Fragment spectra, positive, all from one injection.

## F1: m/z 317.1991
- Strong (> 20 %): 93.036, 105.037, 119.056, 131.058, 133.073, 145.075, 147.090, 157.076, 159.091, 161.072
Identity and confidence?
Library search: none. No confident formula. Fragments with one fitting formula: 159.091 C10H11N2+, 157.076 C10H9N2+. Eluted at 1.0 min.

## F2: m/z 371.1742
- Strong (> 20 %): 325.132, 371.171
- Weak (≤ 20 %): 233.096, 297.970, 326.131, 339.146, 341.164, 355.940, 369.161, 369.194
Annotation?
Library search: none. No confident formula. Losses from the precursor: CH2O to 341.164, C2H6O to 325.132. Eluted at 2.5 min.

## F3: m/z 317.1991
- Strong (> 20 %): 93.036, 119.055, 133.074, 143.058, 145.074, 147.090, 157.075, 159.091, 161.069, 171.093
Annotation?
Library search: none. No confident formula. Fragments with one fitting formula: 159.091 C10H11N2+. Eluted at 1.7 min.

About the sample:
Species: Sarcophyton glaucum
Acquired on: maXis
Preparation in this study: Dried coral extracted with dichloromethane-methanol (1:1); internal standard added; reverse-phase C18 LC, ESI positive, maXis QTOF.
Material: soft coral tissue, dried
Genotype: clade D
Method: C18 reverse phase, ESI positive, maXis
Latitude and longitude as deposited: 7.08 N, 134.26 E
Extract: dichloromethane-methanol (1:1)
Data set: Sarcophyton coral samples from Palau
